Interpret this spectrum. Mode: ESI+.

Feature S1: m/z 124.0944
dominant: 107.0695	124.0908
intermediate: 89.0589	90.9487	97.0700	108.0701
Fragments with one fitting formula: 107.0695 C4H11O3+. Observed at 59 s.

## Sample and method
Acquired on: maXis
Run type: blank
Title: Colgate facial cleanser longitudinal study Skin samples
Keywords: Facial cleanser, skin, temporal
Accession: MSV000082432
